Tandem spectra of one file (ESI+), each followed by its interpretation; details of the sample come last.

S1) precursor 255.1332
weak (<20%): [94.063 96.082 [C6H10N+] 120.080 [C8H10N+] 121.082 130.064 [C9H8N+] 132.080 [C9H10N+] 133.088 134.095 [C9H12N+] 143.072 146.097 [C10H12N+] 147.098 149.113 150.090 [C9H12NO+] 158.096 [C11H12N+ (loss of CH7NO4)] 163.123 [C10H15N2+ (loss of C2H4O4)] 176.127]
strong (>20%): [148.111 [C10H14N+] 175.122 [C11H15N2+ (loss of CH4O4)]]
What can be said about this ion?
Ion C12H19N2O4+, likely [M+H]+ of C12H18N2O4; structure open. Retention time: 0.8 min.
Possible structures for C12H18N2O4 [M+H]+ (probability): pyrraline, NC(CCCCn1c(C=O)ccc1CO)C(=O)O (30%) | not listed (70%)

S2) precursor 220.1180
weak (<20%): [95.048 [C6H7O+] 98.025 [C4H4NO2+] 104.048 [C7H6N+] 110.069 110.973 113.058 [C6H9O2+] 116.032 125.078 132.045 [C8H6NO+ (loss of CH12O4)] 143.089 146.080 [C6H12NO3+ (*NC(=O)C(O)C(C)(C)CO)] 148.101 150.105 156.100 [C8H14NO2+ (loss of CH2O2 + H2O)] 157.075 158.058 160.095 [C7H14NO3+ (*CNC(=O)C(O)C(C)(C)CO)] 161.055 163.051 165.089 176.081 178.098]
strong (>20%): [96.080 [C6H10N+] 124.075 [C7H10NO+ (loss of C2H8O4)] 130.063 [C9H8N+ (loss of H10O5)] 142.086 [C7H12NO2+ (loss of C2H6O3)] 184.096 [C9H14NO3+ (loss of 2 H2O)] 202.107 [C9H16NO4+ (loss of H2O)]]
Annotation?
Likely pantothenic acid, CC(C)(CO)C(O)C(=O)NCCC(=O)O (C9H17NO5, [M+H]+). Retention time: 0.5 min.
Possible structures for C9H17NO5 [M+H]+ (probability): pantothenic acid, CC(C)(CO)C(O)C(=O)NCCC(=O)O (81%) | 3-[(2,4-dihydroxy-4-methylpentanoyl)amino]propanoic acid, CC(C)(O)CC(O)C(=O)NCCC(=O)O (7%) | not listed (12%)

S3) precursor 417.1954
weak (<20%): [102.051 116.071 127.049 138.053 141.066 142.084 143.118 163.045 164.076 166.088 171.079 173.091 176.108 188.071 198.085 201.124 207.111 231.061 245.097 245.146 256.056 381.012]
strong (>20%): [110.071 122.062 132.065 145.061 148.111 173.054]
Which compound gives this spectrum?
Low-mass fragments fit 132.065 C5H10NO3+, 116.071 C5H10NO2+. Retention time: 0.9 min.

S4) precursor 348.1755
weak (<20%): [114.057 127.060 147.112 [C6H15N2O2+] 154.049 [C7H8NO3+] 156.077 [C6H10N3O2+] 156.097 166.086 [C9H12NO2+] 172.059 [C7H10NO4+] 173.127 [C8H17N2O2+] 180.112 [C9H14N3O+] 181.060 [C8H9N2O3+] 188.113 189.085 [C7H13N2O4+] 199.072 [C8H11N2O4+] 202.127 207.117 209.095 217.137 219.135 283.138]
strong (>20%): [102.054 [C4H8NO2+] 110.072 126.055 [C6H8NO2+] 132.101 [C6H14NO2+] 155.116 [C8H15N2O+] 171.076 [C7H11N2O3+] 183.114 201.123 [C9H17N2O3+]]
Which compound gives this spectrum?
Ion formula probably C14H26N3O7+. This scan alone may not settle the call. Retention time: 0.8 min.

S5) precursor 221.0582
weak (<20%): [110.071 118.064 [C8H8N+] 131.075 133.066 142.088 146.078 158.068 159.076 161.069 161.105 164.117 168.050 169.061 170.070 [C10H8N3+ (loss of H2ClN)] 175.090 176.078 187.093 189.098 202.104 207.034 221.060 [precursor]]
strong (>20%): [107.059 [C6H7N2+] 108.068 120.081 [C8H10N+] 124.073 134.060 185.082 [C10H9N4+ (loss of HCl)] 186.089]
What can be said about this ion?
Ion C10H10ClN4+, likely [M+H]+ of C10H9ClN4; structure open. This scan alone may not settle the call. Retention time: 0.7 min.

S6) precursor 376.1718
weak (<20%): [102.054 [C4H8NO2+] 109.075 [C6H9N2+] 110.071 [C5H8N3+] 116.070 [C5H10NO2+] 130.047 133.056 134.060 [C8H8NO+] 136.043 148.059 [C5H10NO4+] 150.090 [C9H12NO+] 155.117 [C8H15N2O+] 156.078 156.100 [C8H14NO2+] 181.059 [C8H9N2O3+] 181.104 184.095 [C9H14NO3+] 197.092 [C9H13N2O3+] 198.109 [C5H16N3O5+] 211.107 [C10H15N2O3+] 216.098 [C8H14N3O4+] 216.124 221.058 226.075 243.113 [C14H15N2O2+] 244.094 261.143 [C11H21N2O5+] 293.148]
strong (>20%): [201.122 [C9H17N2O3+]]
Best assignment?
Ion C15H26N3O8+, likely [M+H]+ of C15H25N3O8; structure open. This scan alone may not settle the call. Retention time: 0.8 min.

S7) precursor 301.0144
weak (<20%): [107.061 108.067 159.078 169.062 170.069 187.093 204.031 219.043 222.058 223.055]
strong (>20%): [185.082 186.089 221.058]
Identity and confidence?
Losses from the precursor: SO3 to 221.058. Tentative formulas, best first: C10H10ClN4O3S+ (score 0.09, explains 82%). Retention time: 0.7 min.

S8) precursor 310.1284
weak (<20%): [98.060 [C5H8NO+] 103.054 [C8H7+] 107.057 112.039 [C5H6NO2+] 116.069 [C5H10NO2+] 123.062 124.038 [C6H6NO2+] 129.028 130.061 145.028 [C9H5O2+] 167.080 180.085 [C6H14NO5+] 195.109 197.162 214.128 247.111 264.123 [C14H18NO4+ (loss of CH2O2)] 308.165]
strong (>20%): [105.072 110.068 120.079 [C8H10N+] 123.044 [C7H7O2+] 132.081 [C9H10N+] 136.075 [C8H10NO+] 147.113 163.038 [C9H7O3+] 165.055 [C9H9O3+] 213.122]
Annotation?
Ion formula probably C15H20NO6+. Retention time: 0.6 min.

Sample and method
Listed for the study as a whole: Homo sapiens, Rattus norvegicus
Instrument: maXis
Preparation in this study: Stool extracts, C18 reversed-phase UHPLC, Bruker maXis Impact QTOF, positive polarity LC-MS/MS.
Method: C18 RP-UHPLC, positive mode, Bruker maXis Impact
Material: stool
Project: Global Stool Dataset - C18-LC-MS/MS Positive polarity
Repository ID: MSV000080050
